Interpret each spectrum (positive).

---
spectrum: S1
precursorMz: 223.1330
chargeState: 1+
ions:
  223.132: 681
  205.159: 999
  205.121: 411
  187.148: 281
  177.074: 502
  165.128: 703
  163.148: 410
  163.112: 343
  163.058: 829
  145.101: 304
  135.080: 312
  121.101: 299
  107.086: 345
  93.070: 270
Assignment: Mass differences fit H2O to 205.121, C2H4O2 to 163.112. The ion is C13H19O3+. Retention 498 s.

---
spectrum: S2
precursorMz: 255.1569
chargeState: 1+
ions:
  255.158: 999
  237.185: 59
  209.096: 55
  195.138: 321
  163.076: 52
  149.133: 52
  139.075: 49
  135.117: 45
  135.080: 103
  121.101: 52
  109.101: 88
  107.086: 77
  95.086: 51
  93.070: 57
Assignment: Ion C12H24NaO4+, likely [M+Na]+ of C12H24O4; structure open. Retention 521 s.

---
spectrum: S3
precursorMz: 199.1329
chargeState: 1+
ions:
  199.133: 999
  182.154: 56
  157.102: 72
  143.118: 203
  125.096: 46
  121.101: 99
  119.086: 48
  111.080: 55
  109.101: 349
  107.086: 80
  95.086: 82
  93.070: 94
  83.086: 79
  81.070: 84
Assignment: Fragments: 121.101 C9H13+, 109.101 C8H13+. Ion C11H19O3+, likely [M+H]+ of C11H18O3; structure open. Retention 471 s.

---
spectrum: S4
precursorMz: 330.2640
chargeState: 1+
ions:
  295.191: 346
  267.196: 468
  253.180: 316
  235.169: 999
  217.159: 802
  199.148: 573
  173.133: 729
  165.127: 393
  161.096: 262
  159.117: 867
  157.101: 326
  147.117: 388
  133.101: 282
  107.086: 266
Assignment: Fragment formulas: 235.169 C15H23O2+, 217.159 C15H21O+, 159.117 C12H15+. Ion C18H36NO4+, likely [M+NH4]+ of C18H32O4; structure open. Retention 487 s.

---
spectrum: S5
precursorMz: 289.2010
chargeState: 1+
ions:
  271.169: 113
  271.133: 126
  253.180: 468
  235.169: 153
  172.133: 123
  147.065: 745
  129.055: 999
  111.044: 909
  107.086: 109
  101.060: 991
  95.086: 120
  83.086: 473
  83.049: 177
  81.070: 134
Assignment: Mass differences fit 2 H2O to 253.180, 3 H2O to 235.169. [M+H]+ of C15H28O5; a weak lead is 6-(9-hydroxynonoxy)-6-oxohexanoic acid, O=C(O)CCCCC(=O)OCCCCCCCCCO or something close to it. Retention 489 s.
Ranked candidates for C15H28O5 [M+H]+: 0.37 6-(9-hydroxynonoxy)-6-oxohexanoic acid, O=C(O)CCCCC(=O)OCCCCCCCCCO; 0.63 other

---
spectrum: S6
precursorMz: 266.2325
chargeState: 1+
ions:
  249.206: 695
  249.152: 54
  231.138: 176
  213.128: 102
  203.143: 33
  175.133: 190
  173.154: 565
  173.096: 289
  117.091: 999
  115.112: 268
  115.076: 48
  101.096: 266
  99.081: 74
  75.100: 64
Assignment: Mass differences fit NH3 to 249.206. [M+NH4]+ of C13H28O4; a weak lead is Tri(propylene glycol) butyl ether, CCCCOCC(C)OCC(C)OCC(C)O or something close to it. Class: Organooxygen compounds. Retention 484 s.
Ranked candidates for C13H28O4 [M+NH4]+: 0.07 3-[3-(3-butoxypropoxy)propoxy]propan-1-ol, CCCCOCCCOCCCOCCCO; 0.05 Tri(propylene glycol) butyl ether, CCCCOCC(C)OCC(C)OCC(C)O; 0.88 other

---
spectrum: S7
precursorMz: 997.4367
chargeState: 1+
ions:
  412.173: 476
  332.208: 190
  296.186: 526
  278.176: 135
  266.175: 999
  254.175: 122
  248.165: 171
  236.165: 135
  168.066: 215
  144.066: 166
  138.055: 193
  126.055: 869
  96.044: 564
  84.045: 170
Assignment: By mass alone: 168.066 C8H10NO3+, 126.055 C6H8NO2+, 96.044 C5H6NO+. Retention 511 s.

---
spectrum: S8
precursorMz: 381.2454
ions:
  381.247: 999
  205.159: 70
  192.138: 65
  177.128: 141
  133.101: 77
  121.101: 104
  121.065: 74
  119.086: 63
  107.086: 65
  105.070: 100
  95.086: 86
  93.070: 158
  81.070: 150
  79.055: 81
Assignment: Ion formula probably C19H35NNaO5+. The selected precursor is its M+1 isotope peak. Retention 476 s.

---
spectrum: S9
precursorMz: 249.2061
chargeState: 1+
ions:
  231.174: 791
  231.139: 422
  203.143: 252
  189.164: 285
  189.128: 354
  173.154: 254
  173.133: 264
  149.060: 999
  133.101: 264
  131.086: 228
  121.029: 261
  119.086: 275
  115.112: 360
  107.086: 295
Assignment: Ion C13H29O4+, likely [M+H]+ of C13H28O4; structure open. Retention 514 s.

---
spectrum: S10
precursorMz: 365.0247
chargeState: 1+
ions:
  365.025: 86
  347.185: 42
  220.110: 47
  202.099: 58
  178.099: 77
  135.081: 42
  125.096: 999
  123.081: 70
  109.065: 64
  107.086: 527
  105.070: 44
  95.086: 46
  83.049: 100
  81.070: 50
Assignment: By mass alone: 125.096 C8H13O+, 107.086 C8H11+, 83.049 C5H7O+. Tentative formulas, best first: C14H14BrN4O3+ 0.37; C17H14ClO5S+ 0.22. Retention 512 s.

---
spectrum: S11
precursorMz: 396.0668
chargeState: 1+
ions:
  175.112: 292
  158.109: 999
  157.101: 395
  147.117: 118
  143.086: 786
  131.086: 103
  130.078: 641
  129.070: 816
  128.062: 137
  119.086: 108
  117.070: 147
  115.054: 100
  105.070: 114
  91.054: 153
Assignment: By mass alone: 157.101 C12H13+, 143.086 C11H11+, 129.070 C10H9+. Tentative formulas, best first: C18H19ClNO5S+ 0.15; C11H20NNaO11P+ 0.09. Retention 521 s.

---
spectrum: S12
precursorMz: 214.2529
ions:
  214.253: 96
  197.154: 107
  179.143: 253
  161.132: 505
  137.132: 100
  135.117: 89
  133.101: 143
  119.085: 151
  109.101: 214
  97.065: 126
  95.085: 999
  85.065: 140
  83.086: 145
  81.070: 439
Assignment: Ion formula probably C14H32N+. Retention 520 s.

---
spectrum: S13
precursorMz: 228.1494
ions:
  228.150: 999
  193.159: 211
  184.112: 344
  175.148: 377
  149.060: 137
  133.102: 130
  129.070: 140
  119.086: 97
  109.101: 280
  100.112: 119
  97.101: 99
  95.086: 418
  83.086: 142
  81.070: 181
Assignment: Ion formula probably C14H18N3+. This scan alone may not settle the call. Retention 479 s.

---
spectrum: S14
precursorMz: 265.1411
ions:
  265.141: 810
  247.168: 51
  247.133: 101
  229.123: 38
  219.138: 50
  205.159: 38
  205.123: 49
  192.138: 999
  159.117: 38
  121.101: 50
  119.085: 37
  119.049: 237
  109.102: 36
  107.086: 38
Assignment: Fragment formulas: 205.123 C13H17O2+, 121.101 C9H13+, 119.049 C8H7O+. Ion formula probably C13H22NaO4+. Retention 473 s.

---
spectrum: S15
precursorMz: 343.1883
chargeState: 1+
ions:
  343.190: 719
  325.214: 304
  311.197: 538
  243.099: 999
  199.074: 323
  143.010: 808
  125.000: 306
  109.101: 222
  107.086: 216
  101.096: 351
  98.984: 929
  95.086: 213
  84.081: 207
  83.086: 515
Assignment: By mass alone: 109.101 C8H13+, 101.096 C6H13O+, 83.086 C6H11+. Retention 500 s.

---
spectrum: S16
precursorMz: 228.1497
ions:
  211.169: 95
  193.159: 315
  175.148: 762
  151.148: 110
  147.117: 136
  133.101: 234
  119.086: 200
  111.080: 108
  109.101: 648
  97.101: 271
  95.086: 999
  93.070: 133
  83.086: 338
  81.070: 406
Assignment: Ion formula probably C14H18N3+. Retention 500 s.

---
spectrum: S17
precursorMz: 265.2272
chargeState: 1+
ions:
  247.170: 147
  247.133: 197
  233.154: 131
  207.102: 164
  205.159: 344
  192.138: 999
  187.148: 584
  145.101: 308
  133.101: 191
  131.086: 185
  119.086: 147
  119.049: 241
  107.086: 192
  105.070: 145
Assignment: By mass alone: 133.101 C10H13+, 119.086 C9H11+, 107.086 C8H11+. Tentative formulas, best first: C16H29N2O+ 0.33. Retention 480 s.

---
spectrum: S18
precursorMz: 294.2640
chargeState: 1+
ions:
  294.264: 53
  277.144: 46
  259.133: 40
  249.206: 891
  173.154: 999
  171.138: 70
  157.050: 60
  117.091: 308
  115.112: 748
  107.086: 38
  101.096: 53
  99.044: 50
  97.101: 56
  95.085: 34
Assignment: Mass differences fit C2H7N to 249.206. Main product ions: 249.206 C13H29O4+, 117.091 C6H13O2+, 115.112 C7H15O+, 101.096 C6H13O+, 99.044 C5H7O2+, 97.101 C7H13+. Ion C15H36NO4+, likely [M+NH4]+ of C15H32O4; structure open. Retention 494 s.
Ranked candidates for C15H32O4 [M+NH4]+: 0.11 1-[2-[2-(2-ethoxypropoxy)propoxy]propoxy]butane, CCCCOCC(C)OCC(C)OCC(C)OCC; 0.89 other

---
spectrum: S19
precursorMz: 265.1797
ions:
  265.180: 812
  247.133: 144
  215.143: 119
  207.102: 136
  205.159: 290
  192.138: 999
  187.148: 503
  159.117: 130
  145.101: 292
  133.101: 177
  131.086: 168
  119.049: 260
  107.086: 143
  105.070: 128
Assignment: Mass differences fit C2H4O2 to 205.159. Peaks explained: 205.159 C14H21O+, 187.148 C14H19+, 145.101 C11H13+. The ion is C16H25O3+. Retention 480 s.

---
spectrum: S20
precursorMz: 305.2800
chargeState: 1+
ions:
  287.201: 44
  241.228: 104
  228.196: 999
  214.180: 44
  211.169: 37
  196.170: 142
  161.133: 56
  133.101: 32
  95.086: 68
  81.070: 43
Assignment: By mass alone: 95.086 C7H11+. Tentative formulas, best first: C16H37N2O3+ 0.19. Retention 519 s.

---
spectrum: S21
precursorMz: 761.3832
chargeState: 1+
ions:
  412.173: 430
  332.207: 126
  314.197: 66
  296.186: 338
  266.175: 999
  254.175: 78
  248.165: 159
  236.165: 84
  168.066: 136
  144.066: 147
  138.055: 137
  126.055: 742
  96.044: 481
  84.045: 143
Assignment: By mass alone: 144.066 C6H10NO3+, 126.055 C6H8NO2+, 96.044 C5H6NO+. Retention 521 s.

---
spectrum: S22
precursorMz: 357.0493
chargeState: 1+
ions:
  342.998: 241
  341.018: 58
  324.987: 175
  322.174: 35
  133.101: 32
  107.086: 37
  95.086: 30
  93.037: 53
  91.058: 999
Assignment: Tentative formulas, best first: C15H18ClN2O2S2+ 0.14. Retention 485 s.

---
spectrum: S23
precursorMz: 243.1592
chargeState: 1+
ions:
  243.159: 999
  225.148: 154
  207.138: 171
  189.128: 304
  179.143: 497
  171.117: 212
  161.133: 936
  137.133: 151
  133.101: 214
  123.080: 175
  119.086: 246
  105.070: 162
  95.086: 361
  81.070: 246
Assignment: Mass differences fit H2O to 225.148, 2 H2O to 207.138, 3 H2O to 189.128, CH2O2 + H2O to 179.143. Assigned ions: 189.128 C13H17O+, 179.143 C12H19O+, 161.133 C12H17+, 119.086 C9H11+, 95.086 C7H11+, 81.070 C6H9+. A weak lead: FA 13:2;O2, C13H22O4, [M+H]+. Retention 472 s.

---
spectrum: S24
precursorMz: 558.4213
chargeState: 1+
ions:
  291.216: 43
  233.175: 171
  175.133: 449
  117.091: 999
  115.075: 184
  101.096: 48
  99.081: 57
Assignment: [M+NH4]+ of C27H56O10; best candidate, uncertain: PPG (9), CC(O)COC(C)COC(C)COC(C)COC(C)COC(C)COC(C)COC(C)COC(C)CO. Class: Organooxygen compounds. Retention 519 s.
Ranked candidates for C27H56O10 [M+NH4]+: 0.67 PPG (9), CC(O)COC(C)COC(C)COC(C)COC(C)COC(C)COC(C)COC(C)COC(C)CO; 0.33 other

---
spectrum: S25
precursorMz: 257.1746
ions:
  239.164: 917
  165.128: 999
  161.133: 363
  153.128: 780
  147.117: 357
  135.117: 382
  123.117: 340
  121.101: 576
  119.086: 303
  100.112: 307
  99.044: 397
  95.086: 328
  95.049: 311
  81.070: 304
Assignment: Mass differences fit H2O to 239.164. Ion C14H25O4+, likely [M+H]+ of C14H24O4; structure open. Retention 474 s.

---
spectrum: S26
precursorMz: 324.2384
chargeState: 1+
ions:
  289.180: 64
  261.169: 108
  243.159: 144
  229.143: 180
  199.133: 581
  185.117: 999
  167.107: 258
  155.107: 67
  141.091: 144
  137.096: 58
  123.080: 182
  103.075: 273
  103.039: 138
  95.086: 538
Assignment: Ion C15H34NO6+, likely [M+NH4]+ of C15H30O6; structure open. Retention 508 s.

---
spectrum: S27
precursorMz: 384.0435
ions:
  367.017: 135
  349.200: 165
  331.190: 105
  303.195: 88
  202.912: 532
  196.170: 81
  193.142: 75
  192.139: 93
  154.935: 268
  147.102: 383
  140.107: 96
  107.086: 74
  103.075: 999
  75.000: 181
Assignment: Mass differences fit NH3 to 367.017. By mass alone: 147.102 C7H15O3+, 140.107 C8H14NO+, 103.075 C5H11O2+. Tentative formulas, best first: C14H20Cl2NO5S+ 0.20. Retention 490 s.

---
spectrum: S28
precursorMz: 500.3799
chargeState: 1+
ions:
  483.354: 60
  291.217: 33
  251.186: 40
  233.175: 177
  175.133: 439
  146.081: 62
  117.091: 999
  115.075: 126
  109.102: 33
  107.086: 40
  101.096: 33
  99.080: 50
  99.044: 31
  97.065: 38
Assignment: [M+NH4]+ of C24H50O9, probably PPG (8), CC(O)COC(C)COC(C)COC(C)COC(C)COC(C)COC(C)COC(C)CO. Class: Organooxygen compounds. Retention 469 s.
Ranked candidates for C24H50O9 [M+NH4]+: 0.74 PPG (8), CC(O)COC(C)COC(C)COC(C)COC(C)COC(C)COC(C)COC(C)CO; 0.05 OCCCOCCCOCCCOCCCOCCCOCCCOCCCOCCCO; 0.04 CC(O)COC(C)COC(C)COC(C)COCC(C)OCC(C)OCC(C)OCC(C)O; 0.17 other

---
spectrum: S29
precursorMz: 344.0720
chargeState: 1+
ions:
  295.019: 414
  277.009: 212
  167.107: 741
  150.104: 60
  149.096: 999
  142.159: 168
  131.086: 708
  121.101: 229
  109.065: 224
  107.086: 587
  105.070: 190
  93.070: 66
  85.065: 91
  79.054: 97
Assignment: By mass alone: 131.086 C10H11+, 121.101 C9H13+, 107.086 C8H11+. Tentative formulas, best first: C15H19ClNO4S+ 0.17. Retention 489 s.

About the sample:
Source given for the study: environmental samples
MS platform: Q Exactive
Study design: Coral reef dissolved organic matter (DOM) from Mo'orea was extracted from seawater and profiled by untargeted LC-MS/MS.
Setting: coral reef, Mo'orea
Material: seawater DOM (PPL extract)
Method: Q Exactive LC-MS/MS, PPL extract
Study: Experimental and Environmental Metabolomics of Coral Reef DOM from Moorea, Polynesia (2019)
